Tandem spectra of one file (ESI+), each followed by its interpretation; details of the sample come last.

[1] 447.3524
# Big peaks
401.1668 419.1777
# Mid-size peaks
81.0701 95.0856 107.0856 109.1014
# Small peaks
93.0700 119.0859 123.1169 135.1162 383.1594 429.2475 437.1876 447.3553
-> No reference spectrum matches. No formula scored well. Small ions: 109.1014 C8H13+, 81.0701 C6H9+. Retention time: 30 s.

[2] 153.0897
# Big peaks
110.0714
# Mid-size peaks
83.0605 111.0795 [C7H11O+ (C2H2O lost)] 126.0425
# Small peaks
94.0526 153.0900 [precursor]
-> Tentative composition C9H13O2+. Retention time: 3 s.
Ranked candidates for C9H12O2 [M+H]+: 3,5-Dimethoxytoluene, COc1cc(C)cc(OC)c1 (18%); Trimethylhydroquinone, Cc1cc(O)c(C)c(C)c1O (7%); 4-methyl-2-propylcyclopent-4-ene-1,3-dione, CCCC1C(=O)C=C(C)C1=O (7%); 1-(5-methoxycyclohexa-1,4-dien-1-yl)ethanone, COC1=CCC=C(C(C)=O)C1 (5%); not listed (63%)

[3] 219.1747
# Big peaks
219.1745 [precursor]
# Mid-size peaks
87.0441 203.1426 [C14H19O+ (CH4 lost)]
# Small peaks
95.0496 [C6H7O+ (C9H16 lost)] 105.1309 119.0853 [C9H11+ (C6H12O lost)] 141.0004
-> Tentative composition C15H23O+. Retention time: 27 s.

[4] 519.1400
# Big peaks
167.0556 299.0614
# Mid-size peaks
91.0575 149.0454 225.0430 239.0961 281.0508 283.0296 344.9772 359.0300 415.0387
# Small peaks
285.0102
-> Likely siloxane background ion. Retention time: 8 s.

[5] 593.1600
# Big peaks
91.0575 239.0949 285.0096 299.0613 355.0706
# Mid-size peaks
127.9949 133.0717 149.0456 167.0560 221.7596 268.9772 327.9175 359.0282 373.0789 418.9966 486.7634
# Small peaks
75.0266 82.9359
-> Likely siloxane background ion. Retention time: 18 s.

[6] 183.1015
# Big peaks
93.0699 [C7H9+ (C3H6O3 lost)] 95.0493 [C6H7O+ (C4H8O2 lost)] 121.0649 [C8H9O+ (C2H6O2 lost)]
# Mid-size peaks
89.0597 [C4H9O2+ (C6H6O lost)] 91.0542 [C7H7+ (C3H8O3 lost)] 103.0544 [C8H7+ (C2H8O3 lost)] 105.0338 [C7H5O+ (C3H10O2 lost)] 123.0442 [C7H7O2+ (C3H8O lost)] 165.0919 [C10H13O2+ (H2O lost)]
# Small peaks
77.0394 81.0702 [C6H9+ (C4H6O3 lost)] 95.0856 [C7H11+ (C3H4O3 lost)] 109.1015 [C8H13+ (C2H2O3 lost)] 123.0806 125.0606 127.0759 183.1031 [precursor]
-> Ion C10H15O3+, likely [M+H]+ of C10H14O3; structure open. Retention time: 21 s.
Ranked candidates for C10H14O3 [M+H]+: 2-(2-phenoxyethoxy)ethanol, OCCOCCOc1ccccc1 (10%); not listed (90%)

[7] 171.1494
# Big peaks
89.0710 [C3H9N2O+ (C6H10 lost)] 171.1494 [precursor]
# Mid-size peaks
83.0857 [C6H11+ (C3H8N2O lost)]
# Small peaks
97.1013 [C7H13+ (C2H6N2O lost)] 107.0855 [C8H11+ (CH8N2O lost)] 134.9933 153.0905
-> Ion C9H19N2O+, likely [M+H]+ of C9H18N2O; structure open. Retention time: 21 s.
Ranked candidates for C9H18N2O [M+H]+: 3-Cyclohexyl-1,1-dimethylurea, CN(C)C(=O)NC1CCCCC1 (25%); 1-Cyclohexyl-3-ethylurea, CCNC(=O)NC1CCCCC1 (5%); not listed (70%)

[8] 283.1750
# Big peaks
89.0598 [C4H9O2+ (C8H18O5 lost)] 133.0859 [C6H13O3+ (C6H14O4 lost)]
# Mid-size peaks
81.0700 [C6H9+] 83.0858 [C6H11+] 85.1014 [C6H13+ (C6H14O7 lost)] 93.0699 [C7H9+ (C5H18O7 lost)] 95.0855 [C7H11+ (C5H16O7 lost)] 97.0649 [C6H9O+ (C6H18O6 lost)] 97.1013 [C7H13+ (C5H14O7 lost)] 107.0857 [C8H11+ (C4H16O7 lost)] 109.1014 [C8H13+ (C4H14O7 lost)] 111.0805 [C7H11O+ (C5H16O6 lost)] 111.1169 [C8H15+ (C4H12O7 lost)] 121.1013 [C9H13+ (C3H14O7 lost)] 123.1170 [C9H15+ (C3H12O7 lost)] 125.0965 [C8H13O+ (C4H14O6 lost)] 135.1168 [C10H15+ (C2H12O7 lost)] 149.1323 [C11H17+ (CH10O7 lost)] 163.1481 177.1118 [C8H17O4+ (C4H10O3 lost)] 177.1639 247.2426 265.2525 283.1766 [precursor]
# Small peaks
79.0544 [C6H7+] 139.1120 [C9H15O+ (C3H12O6 lost)] 153.1275 167.1419 [C11H19O+ (CH8O6 lost)] 191.1789
-> Tentative composition C12H27O7+. Retention time: 31 s.
Ranked candidates for C12H26O7 [M+H]+: Hexaethylene glycol, OCCOCCOCCOCCOCCOCCO (26%); not listed (74%)

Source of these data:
MS platform: Q-Exactive
Run type: blank
Study: Methylobacter Natural Product Discovery
Accession: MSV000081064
